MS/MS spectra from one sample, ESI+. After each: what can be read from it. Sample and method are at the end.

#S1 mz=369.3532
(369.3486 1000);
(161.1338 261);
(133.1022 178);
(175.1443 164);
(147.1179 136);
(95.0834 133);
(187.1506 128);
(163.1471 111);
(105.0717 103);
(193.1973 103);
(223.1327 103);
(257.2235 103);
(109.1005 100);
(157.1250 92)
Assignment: Not annotated. It comes off at 682 s.

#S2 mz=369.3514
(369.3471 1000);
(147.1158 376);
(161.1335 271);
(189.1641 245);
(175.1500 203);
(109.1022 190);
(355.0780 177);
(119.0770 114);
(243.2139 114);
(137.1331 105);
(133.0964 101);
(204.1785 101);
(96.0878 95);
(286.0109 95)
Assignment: Formula candidates: C27H45+, score 0.33. It comes off at 683 s.

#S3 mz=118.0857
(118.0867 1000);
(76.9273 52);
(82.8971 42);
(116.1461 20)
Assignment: Best ion formula, uncertain: C5H12NO2+. It comes off at 692 s.

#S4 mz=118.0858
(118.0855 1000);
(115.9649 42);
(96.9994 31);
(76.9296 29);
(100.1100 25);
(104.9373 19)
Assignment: Best ion formula, uncertain: C5H12NO2+. It comes off at 693 s.

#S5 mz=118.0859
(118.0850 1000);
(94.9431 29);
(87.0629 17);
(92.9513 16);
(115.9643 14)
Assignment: Best ion formula, uncertain: C5H12NO2+. It comes off at 694 s.

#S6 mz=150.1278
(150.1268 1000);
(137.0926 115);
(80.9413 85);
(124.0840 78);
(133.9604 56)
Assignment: The ion is C10H16N+. It comes off at 697 s.

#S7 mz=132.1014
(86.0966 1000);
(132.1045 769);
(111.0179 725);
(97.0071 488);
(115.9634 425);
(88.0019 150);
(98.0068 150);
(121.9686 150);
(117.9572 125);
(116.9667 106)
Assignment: Neutral losses: CH2O2 to 86.0966. It comes off at 699 s.

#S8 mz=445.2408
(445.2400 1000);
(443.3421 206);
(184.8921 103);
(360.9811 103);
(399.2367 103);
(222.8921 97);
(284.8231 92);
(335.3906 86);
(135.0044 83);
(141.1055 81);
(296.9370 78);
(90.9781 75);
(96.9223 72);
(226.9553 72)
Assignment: Neutral losses: CH2O2 to 399.2367. It comes off at 699 s.

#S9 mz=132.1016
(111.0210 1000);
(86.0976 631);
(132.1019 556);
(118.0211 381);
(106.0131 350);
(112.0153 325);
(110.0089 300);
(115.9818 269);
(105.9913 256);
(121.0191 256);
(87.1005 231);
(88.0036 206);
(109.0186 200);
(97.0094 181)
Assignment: Likely formula C6H13NO2 ([M+H]+, ion C6H14NO2+). Much of the strong signal is not assigned to this ion. It comes off at 701 s.

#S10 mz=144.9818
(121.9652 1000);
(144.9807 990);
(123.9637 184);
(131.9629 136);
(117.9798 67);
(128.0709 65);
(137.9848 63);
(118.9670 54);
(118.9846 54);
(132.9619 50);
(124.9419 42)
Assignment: Likely inorganic or metal-containing ion. It comes off at 702 s.

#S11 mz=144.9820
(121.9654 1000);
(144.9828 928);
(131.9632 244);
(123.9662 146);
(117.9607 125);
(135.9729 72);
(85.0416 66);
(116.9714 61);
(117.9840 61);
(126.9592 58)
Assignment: Likely inorganic or metal-containing ion. It comes off at 703 s.

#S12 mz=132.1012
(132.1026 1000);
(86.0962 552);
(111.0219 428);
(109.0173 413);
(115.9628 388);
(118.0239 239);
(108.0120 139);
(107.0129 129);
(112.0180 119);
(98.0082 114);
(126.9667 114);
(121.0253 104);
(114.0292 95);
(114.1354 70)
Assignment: The ion is C6H14NO2+. This scan alone may not settle the call. Much of the strong signal is not assigned to this ion. It comes off at 706 s.

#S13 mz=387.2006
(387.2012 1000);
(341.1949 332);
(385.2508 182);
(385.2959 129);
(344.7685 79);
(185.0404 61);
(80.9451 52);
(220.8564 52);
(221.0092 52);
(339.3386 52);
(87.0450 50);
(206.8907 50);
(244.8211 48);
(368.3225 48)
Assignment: Neutral losses: CH2O2 to 341.1949. It comes off at 707 s.

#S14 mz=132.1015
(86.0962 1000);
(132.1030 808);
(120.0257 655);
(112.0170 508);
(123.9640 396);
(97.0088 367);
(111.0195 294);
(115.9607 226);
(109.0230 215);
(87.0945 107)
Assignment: Tentatively Leucine, CC(C)CC(N)C(=O)O or a related isomer (C6H13NO2, [M+H]+). Much of the strong signal is not assigned to this ion. It comes off at 710 s.

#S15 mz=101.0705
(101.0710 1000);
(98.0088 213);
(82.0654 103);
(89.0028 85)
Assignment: Best ion formula, uncertain: C4H9N2O+. This scan alone may not settle the call. It comes off at 715 s.

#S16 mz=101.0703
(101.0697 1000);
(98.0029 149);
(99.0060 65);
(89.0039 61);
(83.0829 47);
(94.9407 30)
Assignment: Best ion formula, uncertain: C4H9N2O+. This scan alone may not settle the call. It comes off at 716 s.

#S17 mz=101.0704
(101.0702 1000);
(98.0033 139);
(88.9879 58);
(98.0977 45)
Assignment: Best ion formula, uncertain: C4H9N2O+. This scan alone may not settle the call. It comes off at 717 s.

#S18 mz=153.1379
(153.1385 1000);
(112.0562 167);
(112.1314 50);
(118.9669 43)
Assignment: Best ion formula, uncertain: C9H17N2+. This scan alone may not settle the call. It comes off at 719 s.

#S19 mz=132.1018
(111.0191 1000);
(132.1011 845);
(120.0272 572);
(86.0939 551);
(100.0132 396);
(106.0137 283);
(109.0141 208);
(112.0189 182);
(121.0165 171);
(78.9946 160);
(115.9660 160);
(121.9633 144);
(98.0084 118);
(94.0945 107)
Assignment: The ion is C6H14NO2+. Much of the strong signal is not assigned to this ion. It comes off at 719 s.

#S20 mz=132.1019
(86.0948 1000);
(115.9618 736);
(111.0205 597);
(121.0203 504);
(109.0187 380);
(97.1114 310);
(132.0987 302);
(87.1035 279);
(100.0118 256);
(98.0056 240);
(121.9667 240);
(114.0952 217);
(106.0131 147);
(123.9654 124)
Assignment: Likely formula C6H13NO2 ([M+H]+, ion C6H14NO2+). Much of the strong signal is not assigned to this ion. It comes off at 729 s.

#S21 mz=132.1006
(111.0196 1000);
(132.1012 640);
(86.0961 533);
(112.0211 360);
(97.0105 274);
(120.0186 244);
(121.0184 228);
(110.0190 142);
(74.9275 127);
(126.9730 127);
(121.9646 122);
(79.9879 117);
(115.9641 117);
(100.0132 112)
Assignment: Neutral losses: CH2O2 to 86.0961. It comes off at 730 s.

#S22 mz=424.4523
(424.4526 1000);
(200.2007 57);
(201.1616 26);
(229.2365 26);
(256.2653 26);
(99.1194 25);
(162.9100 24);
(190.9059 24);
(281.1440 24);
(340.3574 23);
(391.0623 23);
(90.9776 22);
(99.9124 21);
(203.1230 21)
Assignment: Best ion formula, uncertain: C28H58NO+. This scan alone may not settle the call. It comes off at 730 s.

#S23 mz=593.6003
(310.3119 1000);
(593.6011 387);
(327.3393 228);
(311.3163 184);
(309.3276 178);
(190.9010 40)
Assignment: Formula candidates: C38H77N2O2+, score 0.61. If right, neutral C38H76N2O2, [M+H]+. If C38H77N2O2+: fragment formulas: 327.3393 C20H43N2O+, 310.3119 C20H40NO+, 309.3276 C20H41N2+. It comes off at 733 s.

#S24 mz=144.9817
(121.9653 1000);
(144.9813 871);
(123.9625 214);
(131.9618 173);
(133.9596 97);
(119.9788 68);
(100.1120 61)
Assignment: Likely inorganic or metal-containing ion. It comes off at 734 s.

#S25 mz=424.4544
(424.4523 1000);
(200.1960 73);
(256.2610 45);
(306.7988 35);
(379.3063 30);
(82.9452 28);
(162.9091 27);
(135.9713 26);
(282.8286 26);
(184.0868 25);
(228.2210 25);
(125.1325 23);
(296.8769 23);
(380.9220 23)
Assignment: Best ion formula, uncertain: C28H58NO+. This scan alone may not settle the call. It comes off at 734 s.

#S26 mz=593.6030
(310.3099 1000) <C20H40NO+>;
(593.5976 542) <C38H77N2O2+ precursor>;
(327.3396 374) <C20H43N2O+>;
(311.3122 242);
(309.3279 98) <C20H41N2+>;
(310.2605 52);
(312.3180 47)
Assignment: Best ion formula, uncertain: C38H77N2O2+. This spectrum alone may not be enough to confirm it. It comes off at 734 s.
Chance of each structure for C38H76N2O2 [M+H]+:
  CCCCCCCCCCCCCCCCCC(=O)NCCNC(=O)CCCCCCCCCCCCCCCCC (41%)
  none of these (59%)

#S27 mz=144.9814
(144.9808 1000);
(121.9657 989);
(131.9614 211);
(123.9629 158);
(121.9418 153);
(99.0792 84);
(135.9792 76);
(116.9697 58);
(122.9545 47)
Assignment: Likely inorganic or metal-containing ion. It comes off at 735 s.

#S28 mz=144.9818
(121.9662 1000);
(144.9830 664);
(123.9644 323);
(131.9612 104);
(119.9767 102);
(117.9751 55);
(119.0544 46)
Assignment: Likely inorganic or metal-containing ion. It comes off at 737 s.

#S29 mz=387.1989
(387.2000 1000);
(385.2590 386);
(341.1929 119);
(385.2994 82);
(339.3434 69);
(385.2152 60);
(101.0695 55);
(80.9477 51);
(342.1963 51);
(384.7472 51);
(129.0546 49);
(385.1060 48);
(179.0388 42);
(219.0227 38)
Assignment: Neutral losses: CH2O2 to 341.1929. It comes off at 738 s.

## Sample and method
Source: Mus musculus
Acquired on: maXis
Study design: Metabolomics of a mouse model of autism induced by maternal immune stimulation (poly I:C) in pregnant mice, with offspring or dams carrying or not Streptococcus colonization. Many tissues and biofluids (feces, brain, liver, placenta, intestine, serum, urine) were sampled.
This injection: treatment: poly I:C, no Streptococcus; material: fluid
Dataset: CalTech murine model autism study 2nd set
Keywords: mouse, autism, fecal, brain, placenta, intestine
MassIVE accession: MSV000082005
